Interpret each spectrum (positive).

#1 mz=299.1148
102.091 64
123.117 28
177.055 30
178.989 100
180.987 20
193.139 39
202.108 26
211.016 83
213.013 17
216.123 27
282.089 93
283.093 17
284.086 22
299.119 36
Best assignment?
C14H20ClN2O3+; most likely C14H19ClN2O3 as [M+H]+. No structure assigned. Confidence 0.84. RT = 131 s.
Peak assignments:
  m/z 102.091 C5H12NO+
  m/z 123.117 C9H15+
  m/z 177.055 C10H9O3+
  m/z 211.016 C10H8ClO3+
  m/z 282.089 C14H17ClNO3+
  m/z 299.119 C14H20ClN2O3+ precursor
Structure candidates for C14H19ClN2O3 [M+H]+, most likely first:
  COc1cc(C=CC(=O)NCCCCN)cc(Cl)c1O (in silico) 0.11
  COc1ccc(C=CC(=O)NCCCCN)c(Cl)c1O (in silico) 0.04
  something else 0.85

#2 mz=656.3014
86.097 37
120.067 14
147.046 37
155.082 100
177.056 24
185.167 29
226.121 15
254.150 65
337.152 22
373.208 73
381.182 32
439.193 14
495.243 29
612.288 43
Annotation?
Fragments with one fitting formula: 86.097 C5H12N+. Commonly read as 86.097 (leucine or isoleucine immonium), though other structures fit. RT = 132 s

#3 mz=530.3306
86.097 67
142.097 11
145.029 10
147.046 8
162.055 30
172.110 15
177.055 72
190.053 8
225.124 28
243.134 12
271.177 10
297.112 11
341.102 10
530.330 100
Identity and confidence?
Fragments with one fitting formula: 86.097 C5H12N+. Commonly read as 86.097 (leucine or isoleucine immonium), though other structures fit. RT = 135 s

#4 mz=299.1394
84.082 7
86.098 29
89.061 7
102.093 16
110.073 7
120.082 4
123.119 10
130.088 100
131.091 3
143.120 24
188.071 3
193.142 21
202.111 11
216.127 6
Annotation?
Fragments with one fitting formula: 86.098 C5H12N+, 84.082 C5H10N+. Commonly read as 86.098 (leucine or isoleucine immonium), though other structures fit. RT = 136 s

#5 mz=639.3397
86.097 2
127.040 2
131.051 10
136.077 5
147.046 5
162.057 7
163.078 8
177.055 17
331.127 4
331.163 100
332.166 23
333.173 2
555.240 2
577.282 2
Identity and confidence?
C32H48N4NaO8+; most likely C16H24N2O4 as [2M+Na]+. No structure assigned. This ion alone may not settle the call. Confidence 0.83. RT = 138 s.
Peak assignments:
  m/z 136.077 C8H10NO+
  m/z 177.055 C10H9O3+

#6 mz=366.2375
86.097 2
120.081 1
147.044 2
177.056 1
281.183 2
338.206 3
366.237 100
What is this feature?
C17H33N3NaO4+; most likely C17H33N3O4 as [M+Na]+. No structure assigned. Class: Polypeptides. This ion alone may not settle the call. Confidence 0.88. RT = 163 s.
Peak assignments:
  m/z 86.097 C5H12N+
  m/z 120.081 C8H10N+
  m/z 147.044 C9H7O2+
  m/z 281.183 C13H26N2NaO3+
  m/z 338.206 C15H29N3NaO4+
  m/z 366.237 C17H33N3NaO4+ precursor

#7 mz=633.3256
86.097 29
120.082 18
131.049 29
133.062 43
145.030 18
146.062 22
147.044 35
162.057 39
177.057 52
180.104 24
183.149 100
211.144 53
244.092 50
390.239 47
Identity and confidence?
Fragments with one fitting formula: 120.082 C8H10N+, 86.097 C5H12N+. Commonly read as 120.082 (phenylalanine immonium), though other structures fit. RT = 179 s

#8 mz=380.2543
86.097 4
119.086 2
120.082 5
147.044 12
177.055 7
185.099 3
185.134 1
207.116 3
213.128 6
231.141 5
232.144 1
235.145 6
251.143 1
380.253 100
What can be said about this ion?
Fragments with one fitting formula: 120.082 C8H10N+, 119.086 C9H11+, 86.097 C5H12N+. Commonly read as 120.082 (phenylalanine immonium), 86.097 (leucine or isoleucine immonium), though other structures fit. RT = 180 s

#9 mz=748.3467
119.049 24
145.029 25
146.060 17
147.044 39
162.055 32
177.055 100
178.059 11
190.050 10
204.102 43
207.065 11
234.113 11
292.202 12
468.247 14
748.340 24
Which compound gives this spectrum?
Candidate ion formulas, none certain: C41H54N3O6S2+ 0.13. RT = 181 s

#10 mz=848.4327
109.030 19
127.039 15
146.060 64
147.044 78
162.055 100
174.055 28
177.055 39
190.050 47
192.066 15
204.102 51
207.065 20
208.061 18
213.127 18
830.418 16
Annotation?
Fragments with one fitting formula: 109.030 C6H5O2+. RT = 185 s

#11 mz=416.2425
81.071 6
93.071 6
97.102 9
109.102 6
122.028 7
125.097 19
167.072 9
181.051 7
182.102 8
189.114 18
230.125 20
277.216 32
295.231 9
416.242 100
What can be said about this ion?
Tentative composition C24H34NO5+. This scan alone may not settle the call. Confidence 0.76. RT = 230 s.
Peak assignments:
  m/z 81.071 C6H9+
  m/z 93.071 C7H9+
  m/z 97.102 C7H13+
  m/z 109.102 C8H13+
  m/z 167.072 C12H9N+•
  m/z 181.051 C12H7NO+•
  m/z 182.102 C6H16NO5+
  m/z 189.114 C12H15NO+•
  m/z 277.216 C18H29O2+
  m/z 295.231 C21H29N+•
  m/z 416.242 C24H34NO5+ precursor

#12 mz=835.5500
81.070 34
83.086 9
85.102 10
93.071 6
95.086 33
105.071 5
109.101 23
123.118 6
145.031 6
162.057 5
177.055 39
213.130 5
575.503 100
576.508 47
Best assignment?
Fragments with one fitting formula: 123.118 C9H15+, 109.101 C8H13+, 95.086 C7H11+, 93.071 C7H9+, 85.102 C6H13+, 83.086 C6H11+, 81.070 C6H9+. RT = 240 s

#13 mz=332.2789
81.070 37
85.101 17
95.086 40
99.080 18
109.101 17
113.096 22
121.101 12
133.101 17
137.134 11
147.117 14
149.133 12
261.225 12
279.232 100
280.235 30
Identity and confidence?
C18H38NO4+; most likely C18H34O4 as [M+NH4]+. No structure assigned. Confidence 0.96. RT = 290 s.
Peak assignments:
  m/z 81.070 C6H9+
  m/z 85.101 C6H13+
  m/z 95.086 C7H11+
  m/z 99.080 C6H11O+
  m/z 109.101 C8H13+
  m/z 113.096 C7H13O+
  m/z 121.101 C9H13+
  m/z 133.101 C10H13+
  m/z 147.117 C11H15+
  m/z 149.133 C11H17+
  m/z 279.232 C18H31O2+

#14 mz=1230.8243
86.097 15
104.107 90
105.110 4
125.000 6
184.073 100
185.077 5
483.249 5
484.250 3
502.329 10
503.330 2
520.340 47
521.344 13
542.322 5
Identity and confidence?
Fragments with one fitting formula: 104.107 C5H14NO+, 86.097 C5H12N+. Commonly read as 104.107 (choline), though other structures fit. RT = 303 s

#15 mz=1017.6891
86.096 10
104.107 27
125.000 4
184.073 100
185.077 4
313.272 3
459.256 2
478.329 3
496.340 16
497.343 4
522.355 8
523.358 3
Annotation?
Fragments with one fitting formula: 104.107 C5H14NO+, 86.096 C5H12N+. Commonly read as 104.107 (choline), though other structures fit. RT = 310 s

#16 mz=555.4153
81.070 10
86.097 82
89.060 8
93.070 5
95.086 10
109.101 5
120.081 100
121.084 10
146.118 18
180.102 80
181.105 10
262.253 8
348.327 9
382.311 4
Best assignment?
Tentative composition C34H55N2O4+. Confidence 0.79. RT = 349 s.
Peak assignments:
  m/z 81.070 C6H9+
  m/z 86.097 C5H12N+
  m/z 93.070 C7H9+
  m/z 95.086 C7H11+
  m/z 109.101 C8H13+
  m/z 120.081 C8H10N+
  m/z 146.118 C7H16NO2+
  m/z 180.102 C10H14NO2+
  m/z 262.253 C18H32N+
  m/z 348.327 C23H42NO+
  m/z 382.311 C26H40NO+

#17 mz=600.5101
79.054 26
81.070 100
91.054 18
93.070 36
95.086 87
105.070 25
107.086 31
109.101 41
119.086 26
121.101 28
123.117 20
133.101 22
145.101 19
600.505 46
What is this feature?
Fragments with one fitting formula: 145.101 C11H13+, 133.101 C10H13+, 123.117 C9H15+, 121.101 C9H13+, 119.086 C9H11+, 109.101 C8H13+, 107.086 C8H11+, 105.070 C8H9+, 95.086 C7H11+, 93.070 C7H9+, 91.054 C7H7+, 81.070 C6H9+, 79.054 C6H7+. Commonly read as 91.054 (benzyl or tropylium), though other structures fit. Candidate ion formulas, none certain: C35H71NO4P+ 0.12. RT = 358 s

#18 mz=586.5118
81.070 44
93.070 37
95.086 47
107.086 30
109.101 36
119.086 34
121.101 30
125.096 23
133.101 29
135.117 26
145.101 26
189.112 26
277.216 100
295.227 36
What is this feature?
Fragments with one fitting formula: 145.101 C11H13+, 135.117 C10H15+, 133.101 C10H13+, 121.101 C9H13+, 119.086 C9H11+, 109.101 C8H13+, 107.086 C8H11+, 95.086 C7H11+, 93.070 C7H9+, 81.070 C6H9+. RT = 363 s

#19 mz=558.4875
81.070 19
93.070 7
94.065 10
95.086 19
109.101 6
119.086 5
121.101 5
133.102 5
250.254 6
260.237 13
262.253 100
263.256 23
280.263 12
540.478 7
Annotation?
C36H64NO3+; most likely C36H63NO3 as [M+H]+. No structure assigned. Class: Fatty Acyls. Confidence 0.81. RT = 382 s.
Peak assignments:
  m/z 81.070 C6H9+
  m/z 93.070 C7H9+
  m/z 94.065 C6H8N+
  m/z 95.086 C7H11+
  m/z 109.101 C8H13+
  m/z 119.086 C9H11+
  m/z 121.101 C9H13+
  m/z 133.102 C10H13+
  m/z 250.254 C17H32N+
  m/z 260.237 C18H30N+
  m/z 262.253 C18H32N+
  m/z 280.263 C18H34NO+
  m/z 540.478 C36H62NO2+

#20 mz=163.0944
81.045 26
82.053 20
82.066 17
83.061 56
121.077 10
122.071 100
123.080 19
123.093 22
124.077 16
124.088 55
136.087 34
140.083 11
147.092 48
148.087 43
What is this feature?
Fragments with one fitting formula: 83.061 C4H7N2+, 82.066 C5H8N+, 81.045 C4H5N2+. RT = 397 s

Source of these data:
Species: Zea mays
Mass spectrometer: Q-Exactive
Preparation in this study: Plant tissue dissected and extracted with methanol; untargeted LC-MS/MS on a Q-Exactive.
Extract: methanol
Material: corn plant tissue
Treatment: untreated control
Title: Corn-Bacillus Interaction V
Repository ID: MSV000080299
